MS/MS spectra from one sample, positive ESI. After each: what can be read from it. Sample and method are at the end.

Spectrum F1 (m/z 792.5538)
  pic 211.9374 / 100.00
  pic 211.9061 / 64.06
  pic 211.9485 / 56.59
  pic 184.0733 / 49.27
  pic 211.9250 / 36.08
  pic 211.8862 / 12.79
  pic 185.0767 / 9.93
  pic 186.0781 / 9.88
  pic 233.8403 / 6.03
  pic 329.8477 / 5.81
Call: Best ion formula, uncertain: C45H79NO8P+. Some main peaks are unassigned, so the spectrum may be mixed. Observed at 16.6 min.

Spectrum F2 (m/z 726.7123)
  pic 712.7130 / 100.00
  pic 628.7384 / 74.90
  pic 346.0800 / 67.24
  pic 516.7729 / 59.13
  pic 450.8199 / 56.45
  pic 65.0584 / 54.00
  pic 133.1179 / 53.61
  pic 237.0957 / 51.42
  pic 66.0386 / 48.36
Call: Best ion formula, uncertain: C49H92NO2+. Observed at 16.8 min.

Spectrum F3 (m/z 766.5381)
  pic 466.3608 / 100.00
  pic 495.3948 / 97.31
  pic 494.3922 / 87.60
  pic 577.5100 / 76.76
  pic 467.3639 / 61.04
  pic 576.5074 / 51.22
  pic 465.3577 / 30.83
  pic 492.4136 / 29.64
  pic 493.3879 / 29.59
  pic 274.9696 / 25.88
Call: Best ion formula, uncertain: C43H77NO8P+. Observed at 17.3 min.

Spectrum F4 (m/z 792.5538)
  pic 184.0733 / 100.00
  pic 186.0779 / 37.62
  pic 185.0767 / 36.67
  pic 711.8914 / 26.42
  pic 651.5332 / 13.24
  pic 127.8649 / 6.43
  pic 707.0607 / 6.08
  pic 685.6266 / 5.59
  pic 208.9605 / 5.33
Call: Best ion formula, uncertain: C45H79NO8P+. This scan alone may not settle the call. Observed at 16.4 min.

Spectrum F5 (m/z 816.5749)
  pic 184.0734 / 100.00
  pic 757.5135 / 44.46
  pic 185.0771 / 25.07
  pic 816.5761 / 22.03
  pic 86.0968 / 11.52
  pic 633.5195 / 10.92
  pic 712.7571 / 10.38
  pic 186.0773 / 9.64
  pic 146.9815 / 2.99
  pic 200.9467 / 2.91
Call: Tentatively the lipid PC 36:3;O2 (C44H82NO10P, [M+H]+). (p = 0.63). Observed at 16.3 min.
Peaks: 86.0968 C5H12N+; 816.5761 C44H83NO10P+ (precursor)

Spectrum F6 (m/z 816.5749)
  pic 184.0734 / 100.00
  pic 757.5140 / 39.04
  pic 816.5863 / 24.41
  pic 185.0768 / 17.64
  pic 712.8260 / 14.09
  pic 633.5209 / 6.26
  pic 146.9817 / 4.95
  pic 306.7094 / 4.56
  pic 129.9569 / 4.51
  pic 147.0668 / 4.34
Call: Tentatively the lipid PC 36:3;O2 (C44H82NO10P, [M+H]+). (p = 0.62). Observed at 16.5 min.
Peaks: 633.5209 C36H74O6P+

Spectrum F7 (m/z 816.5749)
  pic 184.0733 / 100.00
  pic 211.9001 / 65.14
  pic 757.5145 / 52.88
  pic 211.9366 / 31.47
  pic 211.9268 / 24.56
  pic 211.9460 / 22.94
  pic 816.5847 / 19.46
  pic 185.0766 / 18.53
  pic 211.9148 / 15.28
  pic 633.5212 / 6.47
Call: Best ion formula, uncertain: C44H83NO10P+. This spectrum alone may not be enough to confirm it. Some main peaks are unassigned, so the spectrum may be mixed. Observed at 16.4 min.

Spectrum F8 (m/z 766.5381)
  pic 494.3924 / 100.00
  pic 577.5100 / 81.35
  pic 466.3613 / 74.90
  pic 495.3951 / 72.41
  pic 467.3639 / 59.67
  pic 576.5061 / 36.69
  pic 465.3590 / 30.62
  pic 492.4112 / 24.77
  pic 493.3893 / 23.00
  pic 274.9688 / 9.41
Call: Best ion formula, uncertain: C43H77NO8P+. (p = 0.74). Observed at 17.4 min.
Peaks: 465.3590 C28H49O5+; 467.3639 C28H52O3P+; 493.3893 C30H53O5+; 495.3951 C30H56O3P+

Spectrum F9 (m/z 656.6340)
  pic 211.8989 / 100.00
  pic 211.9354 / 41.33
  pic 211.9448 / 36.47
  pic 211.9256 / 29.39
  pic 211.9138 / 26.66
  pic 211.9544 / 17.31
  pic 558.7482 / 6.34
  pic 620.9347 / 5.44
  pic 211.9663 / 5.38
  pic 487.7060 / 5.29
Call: Reads as inorganic or metal-containing ion. (p = 0.80). Observed at 15.7 min.

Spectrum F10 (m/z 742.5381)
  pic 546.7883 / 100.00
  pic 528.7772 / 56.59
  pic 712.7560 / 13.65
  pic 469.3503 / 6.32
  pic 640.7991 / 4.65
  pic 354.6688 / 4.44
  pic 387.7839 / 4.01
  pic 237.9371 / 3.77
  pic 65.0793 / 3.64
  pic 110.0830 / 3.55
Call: Best ion formula, uncertain: C41H77NO8P+. This scan alone may not settle the call. Some main peaks are unassigned, so the spectrum may be mixed. Observed at 17.5 min.

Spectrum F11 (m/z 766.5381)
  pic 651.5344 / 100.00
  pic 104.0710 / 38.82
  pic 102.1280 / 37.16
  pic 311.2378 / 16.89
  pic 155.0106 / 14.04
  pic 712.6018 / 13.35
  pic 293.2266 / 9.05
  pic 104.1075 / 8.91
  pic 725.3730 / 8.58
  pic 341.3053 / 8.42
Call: Best ion formula, uncertain: C43H77NO8P+. (p = 0.79). Observed at 15.2 min.
Peaks: 102.1280 C6H16N+; 104.0710 C4H10NO2+; 104.1075 C5H14NO+; 155.0106 C3H8O5P+; 293.2266 C22H29+; 311.2378 C22H31O+; 341.3053 C21H41O3+; 651.5344 C39H74NO4P+•

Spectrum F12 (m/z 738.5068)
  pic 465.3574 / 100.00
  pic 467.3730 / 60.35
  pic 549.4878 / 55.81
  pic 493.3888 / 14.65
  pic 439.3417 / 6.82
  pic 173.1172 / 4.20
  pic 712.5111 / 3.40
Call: Candidate ion formulas, none certain: C41H73NO8P+, score 0.89. Top candidate: [M+H]+ of C41H72NO8P. If C41H73NO8P+: main product ions: 549.4878 C35H65O4+, 493.3888 C30H53O5+, 467.3730 C28H51O5+, 465.3574 C28H49O5+, 439.3417 C26H47O5+, 173.1172 C9H17O3+. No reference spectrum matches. Observed at 17.4 min.

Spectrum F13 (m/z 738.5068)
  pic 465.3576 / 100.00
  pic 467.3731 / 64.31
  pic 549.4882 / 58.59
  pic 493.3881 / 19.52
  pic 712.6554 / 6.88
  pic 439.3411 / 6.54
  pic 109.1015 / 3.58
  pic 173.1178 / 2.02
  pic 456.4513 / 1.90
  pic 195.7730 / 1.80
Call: Candidate ion formulas, none certain: C41H73NO8P+, score 0.89. Top candidate: [M+H]+ of C41H72NO8P. If C41H73NO8P+: main product ions: 549.4882 C35H65O4+, 493.3881 C30H53O5+, 467.3731 C28H51O5+, 465.3576 C28H49O5+, 439.3411 C26H47O5+. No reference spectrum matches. Observed at 17.4 min.

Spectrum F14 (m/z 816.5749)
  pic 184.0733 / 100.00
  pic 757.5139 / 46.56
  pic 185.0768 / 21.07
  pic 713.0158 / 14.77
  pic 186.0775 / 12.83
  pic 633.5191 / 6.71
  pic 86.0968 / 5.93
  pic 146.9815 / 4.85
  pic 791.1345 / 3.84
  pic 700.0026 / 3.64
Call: Tentatively the lipid PC 36:3;O2 (C44H82NO10P, [M+H]+). (p = 0.62). Observed at 16.4 min.
Peaks: 86.0968 C5H12N+

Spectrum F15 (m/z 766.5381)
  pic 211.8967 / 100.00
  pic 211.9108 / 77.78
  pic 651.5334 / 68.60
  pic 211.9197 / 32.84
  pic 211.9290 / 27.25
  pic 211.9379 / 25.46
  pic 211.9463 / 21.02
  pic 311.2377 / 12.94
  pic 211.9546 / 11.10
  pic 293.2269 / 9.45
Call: Best ion formula, uncertain: C43H77NO8P+. Some main peaks are unassigned, so the spectrum may be mixed. Observed at 15.4 min.

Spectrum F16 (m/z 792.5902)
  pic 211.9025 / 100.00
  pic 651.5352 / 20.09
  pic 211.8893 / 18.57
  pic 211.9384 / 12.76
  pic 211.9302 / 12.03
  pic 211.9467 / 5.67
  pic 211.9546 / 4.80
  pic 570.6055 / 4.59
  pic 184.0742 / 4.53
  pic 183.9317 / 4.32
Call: Best ion formula, uncertain: C46H83NO7P+. This scan alone may not settle the call. Some main peaks are unassigned, so the spectrum may be mixed. Observed at 16.1 min.

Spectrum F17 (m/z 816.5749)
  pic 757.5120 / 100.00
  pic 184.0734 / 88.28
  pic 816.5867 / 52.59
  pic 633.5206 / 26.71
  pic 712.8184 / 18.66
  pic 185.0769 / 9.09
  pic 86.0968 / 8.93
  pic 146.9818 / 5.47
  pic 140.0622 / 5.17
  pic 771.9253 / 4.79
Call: Best ion formula, uncertain: C44H83NO10P+. Observed at 16.2 min.

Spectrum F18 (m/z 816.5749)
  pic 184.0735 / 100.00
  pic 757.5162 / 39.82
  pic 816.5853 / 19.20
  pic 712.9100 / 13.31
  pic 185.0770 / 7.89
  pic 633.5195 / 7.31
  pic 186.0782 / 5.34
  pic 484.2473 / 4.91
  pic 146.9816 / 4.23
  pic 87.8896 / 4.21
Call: Tentatively the lipid PC 36:3;O2 (C44H82NO10P, [M+H]+). (p = 0.63). Observed at 16.5 min.

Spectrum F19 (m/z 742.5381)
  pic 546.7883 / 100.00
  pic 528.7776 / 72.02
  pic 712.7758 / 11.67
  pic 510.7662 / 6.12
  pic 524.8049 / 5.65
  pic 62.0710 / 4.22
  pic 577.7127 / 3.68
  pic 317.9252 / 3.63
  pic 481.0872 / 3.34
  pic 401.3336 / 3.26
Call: Best ion formula, uncertain: C41H77NO8P+. This spectrum alone may not be enough to confirm it. Some main peaks are unassigned, so the spectrum may be mixed. Observed at 16.4 min.

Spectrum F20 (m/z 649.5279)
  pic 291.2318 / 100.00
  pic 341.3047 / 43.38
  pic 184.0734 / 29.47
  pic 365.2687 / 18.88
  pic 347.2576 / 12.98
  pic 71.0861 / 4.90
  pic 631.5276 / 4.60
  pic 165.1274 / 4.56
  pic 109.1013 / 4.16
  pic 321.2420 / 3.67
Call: Candidate ion formulas, none certain: C35H74N2O6P+, score 0.17. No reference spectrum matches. Observed at 17.4 min.

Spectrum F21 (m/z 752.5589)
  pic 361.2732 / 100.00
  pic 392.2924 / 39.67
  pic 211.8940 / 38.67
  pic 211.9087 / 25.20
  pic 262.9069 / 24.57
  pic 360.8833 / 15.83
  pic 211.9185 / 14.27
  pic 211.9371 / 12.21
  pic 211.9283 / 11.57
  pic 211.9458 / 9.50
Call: Likely formula C43H78NO7P ([M+H]+, ion C43H79NO7P+). Some main peaks are unassigned, so the spectrum may be mixed. Observed at 16.0 min.

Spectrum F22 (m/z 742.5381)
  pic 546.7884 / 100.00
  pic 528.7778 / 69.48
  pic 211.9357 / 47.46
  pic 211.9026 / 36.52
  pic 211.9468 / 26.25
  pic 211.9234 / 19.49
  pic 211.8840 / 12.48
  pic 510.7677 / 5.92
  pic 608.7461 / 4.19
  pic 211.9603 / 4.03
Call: Best ion formula, uncertain: C41H77NO8P+. This spectrum alone may not be enough to confirm it. Some main peaks are unassigned, so the spectrum may be mixed. Observed at 16.6 min.

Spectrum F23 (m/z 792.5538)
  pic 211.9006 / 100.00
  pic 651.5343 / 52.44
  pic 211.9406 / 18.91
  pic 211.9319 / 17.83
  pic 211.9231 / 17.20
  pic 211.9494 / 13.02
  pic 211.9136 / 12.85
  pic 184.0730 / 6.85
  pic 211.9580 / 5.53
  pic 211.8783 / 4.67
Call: Best ion formula, uncertain: C45H79NO8P+. Some main peaks are unassigned, so the spectrum may be mixed. Observed at 15.3 min.

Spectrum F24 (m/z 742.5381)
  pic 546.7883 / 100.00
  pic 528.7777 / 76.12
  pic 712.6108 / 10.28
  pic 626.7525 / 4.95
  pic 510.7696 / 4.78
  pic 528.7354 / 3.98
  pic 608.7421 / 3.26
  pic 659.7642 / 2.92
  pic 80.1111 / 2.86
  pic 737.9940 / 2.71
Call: Best ion formula, uncertain: C41H77NO8P+. This spectrum alone may not be enough to confirm it. Some main peaks are unassigned, so the spectrum may be mixed. Observed at 17.0 min.

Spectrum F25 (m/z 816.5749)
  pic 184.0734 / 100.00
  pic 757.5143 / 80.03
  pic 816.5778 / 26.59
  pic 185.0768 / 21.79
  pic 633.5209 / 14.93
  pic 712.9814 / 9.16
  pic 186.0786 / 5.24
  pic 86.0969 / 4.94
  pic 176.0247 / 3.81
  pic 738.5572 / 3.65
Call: Tentatively the lipid PC 36:3;O2 (C44H82NO10P, [M+H]+). (p = 0.63). Observed at 16.3 min.
Peaks: 86.0969 C5H12N+; 633.5209 C36H74O6P+; 816.5778 C44H83NO10P+ (precursor)

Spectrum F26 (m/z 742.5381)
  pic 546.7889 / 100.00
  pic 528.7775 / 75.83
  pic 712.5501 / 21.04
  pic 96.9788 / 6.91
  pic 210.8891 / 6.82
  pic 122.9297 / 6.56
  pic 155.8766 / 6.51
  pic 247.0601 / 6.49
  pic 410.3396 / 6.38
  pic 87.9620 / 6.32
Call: Best ion formula, uncertain: C41H77NO8P+. Some main peaks are unassigned, so the spectrum may be mixed. Observed at 15.6 min.

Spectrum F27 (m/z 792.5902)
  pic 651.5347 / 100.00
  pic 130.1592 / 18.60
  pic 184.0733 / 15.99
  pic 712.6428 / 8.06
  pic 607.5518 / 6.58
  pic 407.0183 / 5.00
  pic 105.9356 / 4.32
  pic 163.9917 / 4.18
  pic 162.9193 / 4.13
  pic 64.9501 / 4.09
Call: Tentatively the lipid PC O-38:6 (C46H82NO7P, [M+H]+). (p = 0.69). Observed at 15.2 min.
Peaks: 130.1592 C8H20N+

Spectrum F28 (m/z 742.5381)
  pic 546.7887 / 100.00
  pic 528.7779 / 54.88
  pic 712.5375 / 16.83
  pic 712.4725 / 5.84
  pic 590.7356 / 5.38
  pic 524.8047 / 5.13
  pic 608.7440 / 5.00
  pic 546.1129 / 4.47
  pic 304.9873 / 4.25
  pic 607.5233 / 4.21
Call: Best ion formula, uncertain: C41H77NO8P+. This spectrum alone may not be enough to confirm it. Some main peaks are unassigned, so the spectrum may be mixed. Observed at 17.2 min.

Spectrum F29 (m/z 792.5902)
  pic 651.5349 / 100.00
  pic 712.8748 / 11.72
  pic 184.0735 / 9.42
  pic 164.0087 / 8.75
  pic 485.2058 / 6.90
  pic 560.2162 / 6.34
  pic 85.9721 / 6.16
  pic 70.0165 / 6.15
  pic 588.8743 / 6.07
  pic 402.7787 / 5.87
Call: Best ion formula, uncertain: C46H83NO7P+. Likely class: Glycerophospholipids. This scan alone may not settle the call. (p = 0.85). Observed at 15.4 min.

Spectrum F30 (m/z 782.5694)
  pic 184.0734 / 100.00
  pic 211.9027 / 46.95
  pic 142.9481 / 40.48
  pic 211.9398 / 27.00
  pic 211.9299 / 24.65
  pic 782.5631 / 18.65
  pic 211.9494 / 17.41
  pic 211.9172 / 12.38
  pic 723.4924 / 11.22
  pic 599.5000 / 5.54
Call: Likely formula C44H80NO8P ([M+H]+, ion C44H81NO8P+). Some main peaks are unassigned, so the spectrum may be mixed. Observed at 16.0 min.

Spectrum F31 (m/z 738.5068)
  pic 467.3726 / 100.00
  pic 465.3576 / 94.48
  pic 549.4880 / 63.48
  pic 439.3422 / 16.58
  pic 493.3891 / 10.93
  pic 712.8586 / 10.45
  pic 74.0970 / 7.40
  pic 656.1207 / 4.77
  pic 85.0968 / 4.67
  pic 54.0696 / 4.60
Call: Candidate ion formulas, none certain: C41H73NO8P+, score 0.86. Top candidate: [M+H]+ of C41H72NO8P. If C41H73NO8P+: assigned ions: 549.4880 C35H65O4+, 493.3891 C30H53O5+, 467.3726 C28H51O5+, 465.3576 C28H49O5+, 439.3422 C26H47O5+, 74.0970 C4H12N+. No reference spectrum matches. Observed at 17.1 min.

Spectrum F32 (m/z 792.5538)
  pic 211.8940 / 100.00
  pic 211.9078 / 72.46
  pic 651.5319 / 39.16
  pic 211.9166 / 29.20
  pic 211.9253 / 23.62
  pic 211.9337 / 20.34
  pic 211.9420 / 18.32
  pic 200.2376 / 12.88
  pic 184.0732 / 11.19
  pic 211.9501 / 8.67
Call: The ion is C45H79NO8P+. Some main peaks are unassigned, so the spectrum may be mixed. Observed at 16.2 min.

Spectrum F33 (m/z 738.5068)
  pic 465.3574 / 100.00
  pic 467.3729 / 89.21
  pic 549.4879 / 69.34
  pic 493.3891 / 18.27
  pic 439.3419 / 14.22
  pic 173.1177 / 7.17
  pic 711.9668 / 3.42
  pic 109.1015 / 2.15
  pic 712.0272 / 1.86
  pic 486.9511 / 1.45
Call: Candidate ion formulas, none certain: C41H73NO8P+, score 0.89. Top candidate: [M+H]+ of C41H72NO8P. If C41H73NO8P+: assigned ions: 549.4879 C35H65O4+, 493.3891 C30H53O5+, 467.3729 C28H51O5+, 465.3574 C28H49O5+, 439.3419 C26H47O5+, 173.1177 C9H17O3+. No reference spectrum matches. Observed at 17.2 min.

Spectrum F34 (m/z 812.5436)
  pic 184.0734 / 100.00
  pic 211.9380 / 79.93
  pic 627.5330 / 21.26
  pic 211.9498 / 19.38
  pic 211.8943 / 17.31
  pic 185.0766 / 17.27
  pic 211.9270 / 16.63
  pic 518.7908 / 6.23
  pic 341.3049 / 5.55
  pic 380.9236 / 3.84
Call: Likely formula C44H78NO10P ([M+H]+, ion C44H79NO10P+). Some main peaks are unassigned, so the spectrum may be mixed. Observed at 16.9 min.

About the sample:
Organism: Saccharomyces cerevisiae
Mass spectrometer: Q Exactive
Material: yeast lipid extract spiked with target lipid standards
Method: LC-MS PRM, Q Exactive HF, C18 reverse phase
Study: MetaboLights MTBLS1376 - GNPS LipidCreator workbench to probe the lipidomic landscape - Targeted lipidomics analysis of S. cerevisiae to determine true and false identification
